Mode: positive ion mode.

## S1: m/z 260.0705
W, below 10%: m/z 70.0658 [C4H8N+] 86.0966 [C5H12N+] 111.0663 121.0400 [C6H5N2O+] 129.1028 [C6H13N2O+] 131.0012 149.0124 177.1556 191.0226 243.9664
M, 10-30%: m/z 84.0445 [C4H6NO+] 84.0812 [C5H10N+] 122.0269 [C3H8NO2S+] 131.0536 [C6H11OS+] 139.0503 [C6H7N2O2+] 260.0706 [precursor]
S, 30-70%: m/z 130.0498 [C5H8NO3+]
VS, above 70% of base peak: m/z 95.0605 [C5H7N2+]
Result: Tentative composition C9H14N3O4S+. Retention 0.3 min.
Candidates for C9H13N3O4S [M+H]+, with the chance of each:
- NC(CSC(CC(=O)O)c1c[nH]cn1)C(=O)O 49%
- other 51%

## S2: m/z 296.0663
W, below 10%: m/z 56.9656 70.0658 91.8911 98.9758 115.0871 116.0712 131.0013 136.0761 149.0126 195.0596 236.0453 260.1312 277.1929
M, 10-30%: m/z 86.0967 [C5H12N+] 206.0340 [C5H14KNO3P+] 224.0449 [C5H16KNO4P+] 236.9929 [C5H11KO6P+] 296.0666 [precursor]
VS, above 70% of base peak: m/z 104.1072 [C5H14NO+ choline]
Result: [M+K]+ of C8H20NO6P, probably Glycero-3-phosphocholine, C[N+](C)(C)CCOP(=O)([O-])OCC(O)CO. Retention 0.3 min.
Candidates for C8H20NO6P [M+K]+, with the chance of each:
- Glycero-3-phosphocholine, C[N+](C)(C)CCOP(=O)([O-])OCC(O)CO 83%
- other 17%

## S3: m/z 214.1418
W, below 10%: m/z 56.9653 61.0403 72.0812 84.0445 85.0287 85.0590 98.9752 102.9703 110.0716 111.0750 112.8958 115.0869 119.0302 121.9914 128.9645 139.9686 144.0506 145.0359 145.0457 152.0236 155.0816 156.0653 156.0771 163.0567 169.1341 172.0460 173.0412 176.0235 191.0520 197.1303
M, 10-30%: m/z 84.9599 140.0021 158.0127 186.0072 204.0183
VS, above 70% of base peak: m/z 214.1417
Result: Composition C9H21NNaO3+; not identified further. Another ion of the same compound would help confirm this. Retention 0.3 min.

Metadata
Species: Homo sapiens
Instrument: Q Exactive
Material: skin swab
Data set: Pharm vs Control Skin study
Tags: Skin, Metabolomics, Drugs
